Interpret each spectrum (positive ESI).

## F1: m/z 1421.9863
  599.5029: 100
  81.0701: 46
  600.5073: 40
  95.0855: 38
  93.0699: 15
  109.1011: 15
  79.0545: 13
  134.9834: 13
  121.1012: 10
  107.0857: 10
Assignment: Ion formula probably C80H143O16P2+. Another ion of the same compound would help confirm this. Much of the strong signal is not assigned to this ion. It comes off at 6.2 min.

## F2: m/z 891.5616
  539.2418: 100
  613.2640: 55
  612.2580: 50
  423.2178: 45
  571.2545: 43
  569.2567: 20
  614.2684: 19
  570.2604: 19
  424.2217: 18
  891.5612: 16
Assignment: No annotation. It comes off at 6.2 min.

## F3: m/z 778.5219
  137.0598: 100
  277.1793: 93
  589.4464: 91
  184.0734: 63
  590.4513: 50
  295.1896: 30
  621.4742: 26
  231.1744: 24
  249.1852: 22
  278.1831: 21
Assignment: No annotation. It comes off at 6.2 min.

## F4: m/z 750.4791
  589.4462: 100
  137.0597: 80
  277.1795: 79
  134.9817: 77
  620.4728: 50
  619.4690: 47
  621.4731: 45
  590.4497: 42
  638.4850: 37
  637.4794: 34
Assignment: Ion formula probably C41H68NO11+. Confidence 0.60. It comes off at 6.2 min.
Assigned peaks: 137.0597 = C8H9O2+; 277.1795 = C17H25O3+; 589.4462 = C36H61O6+ (C5H7NO5 lost); 621.4731 = C37H65O7+ (C4H3NO4 lost)

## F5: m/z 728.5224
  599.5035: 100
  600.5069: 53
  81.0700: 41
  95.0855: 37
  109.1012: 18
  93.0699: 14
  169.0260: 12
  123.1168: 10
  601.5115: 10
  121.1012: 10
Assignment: [M+NH4]+ of C40H71O8P; probably CCCCCC=CCC=CCCCCCCCC(=O)OCC(COP(=O)(O)OC)OC(=O)CCCCCCCC=CCC=CCCCCC or a near isomer. Confidence 0.72. It comes off at 6.3 min.
Chance of each structure for C40H71O8P [M+NH4]+: CCCCCC=CCC=CCCCCCCCC(=O)OCC(COP(=O)(O)OC)OC(=O)CCCCCCCC=CCC=CCCCCC, p=0.72; CCC=CCC=CCC=CCCCCCCCCCC(=O)OC(COC(=O)CCCCCCCC=CCCCCCC)COP(=O)(O)OC, p=0.03; not listed, p=0.25
Assigned peaks: 81.0700 = C6H9+; 93.0699 = C7H9+; 95.0855 = C7H11+; 109.1012 = C8H13+; 121.1012 = C9H13+; 123.1168 = C9H15+; 169.0260 = C4H10O5P+; 599.5035 = C39H67O4+ (CH8NO4P lost)

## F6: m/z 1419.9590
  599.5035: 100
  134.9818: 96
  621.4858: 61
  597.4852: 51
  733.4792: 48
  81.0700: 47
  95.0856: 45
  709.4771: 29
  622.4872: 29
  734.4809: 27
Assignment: By mass alone: 95.0856 C7H11+, 81.0700 C6H9+. It comes off at 6.3 min.

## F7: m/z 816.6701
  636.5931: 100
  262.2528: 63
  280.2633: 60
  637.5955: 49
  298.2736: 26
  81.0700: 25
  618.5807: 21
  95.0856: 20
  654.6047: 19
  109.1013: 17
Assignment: By mass alone: 109.1013 C8H13+, 95.0856 C7H11+, 81.0700 C6H9+. It comes off at 6.3 min.

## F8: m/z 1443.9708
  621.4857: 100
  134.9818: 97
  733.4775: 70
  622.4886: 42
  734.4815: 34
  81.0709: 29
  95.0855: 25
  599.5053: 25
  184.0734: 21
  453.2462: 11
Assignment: Ion formula probably C80H142NaO16P2+. Another ion of the same compound would help confirm this. Much of the strong signal is not assigned to this ion. It comes off at 6.3 min.

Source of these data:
Species: Zea mays
MS platform: Q-Exactive
Study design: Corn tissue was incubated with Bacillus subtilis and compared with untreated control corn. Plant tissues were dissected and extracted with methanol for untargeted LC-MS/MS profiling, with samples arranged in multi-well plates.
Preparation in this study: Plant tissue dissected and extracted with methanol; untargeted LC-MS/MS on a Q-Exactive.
Extract: methanol
Material: corn plant tissue
Treatment: untreated control
Data set: Corn-Bacillus Interaction V
